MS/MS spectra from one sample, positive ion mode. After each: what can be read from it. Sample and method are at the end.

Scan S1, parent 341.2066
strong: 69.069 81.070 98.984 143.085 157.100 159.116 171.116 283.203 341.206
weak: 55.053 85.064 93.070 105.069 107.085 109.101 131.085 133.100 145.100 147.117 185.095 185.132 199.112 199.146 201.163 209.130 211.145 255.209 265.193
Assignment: Precursor loses C3H2O3 to 255.209. Fragments with one fitting formula: 171.116 C13H15+, 159.116 C12H15+, 157.100 C12H13+, 147.117 C11H15+, 145.100 C11H13+, 143.085 C11H11+, 133.100 C10H13+, 131.085 C10H11+, 109.101 C8H13+, 107.085 C8H11+, 105.069 C8H9+, 93.070 C7H9+, 85.064 C5H9O+, 81.070 C6H9+, 69.069 C5H9+, 55.053 C4H7+. Ranked ion formulas (unconfirmed): C20H30NaO3+ (96% of fragment height). RT = 511 s

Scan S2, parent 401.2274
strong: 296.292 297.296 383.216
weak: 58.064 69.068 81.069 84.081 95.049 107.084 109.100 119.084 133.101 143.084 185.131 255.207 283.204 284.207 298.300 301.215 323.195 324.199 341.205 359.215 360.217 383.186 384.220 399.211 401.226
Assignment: Ion formula probably C22H34NaO5+. This ion alone may not settle the call. Much of the strong signal is not assigned to this ion. RT = 530 s

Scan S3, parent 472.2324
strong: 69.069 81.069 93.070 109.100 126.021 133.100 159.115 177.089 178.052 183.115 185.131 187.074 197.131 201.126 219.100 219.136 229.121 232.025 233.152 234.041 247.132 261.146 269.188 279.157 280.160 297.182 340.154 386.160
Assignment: Ion formula probably C23H38NO7S+. RT = 535 s.
Annotated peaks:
  386.160 C18H28NO6S+ loss of C5H10O
  340.154 C20H22NO4+
  297.182 C20H25O2+
  279.157 C16H23O4+
  269.188 C19H25O+
  261.146 C16H21O3+
  247.132 C15H19O3+
  234.041 C8H12NO5S+
  233.152 C15H21O2+
  232.025 C8H10NO5S+
  229.121 C15H17O2+
  219.136 C14H19O2+
  219.100 C13H15O3+
  201.126 C14H17O+
  197.131 C15H17+
  187.074 C12H11O2+
  185.131 C14H17+
  183.115 C14H15+
  178.052 C6H12NO3S+
  133.100 C10H13+
  126.021 C2H8NO3S+
  109.100 C8H13+
  93.070 C7H9+
  81.069 C6H9+
  69.069 C5H9+

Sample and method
Organisms in the study include: Taonia atomaria, Dictyota dichotoma, Dictyota spiralis, Padina pavonica
Mass spectrometer: HR-LCMS q-Tof
Sample metadata: material: brown alga thallus
Dataset: 4 seaweed surface and total metabolome Villefranche CMAPO project
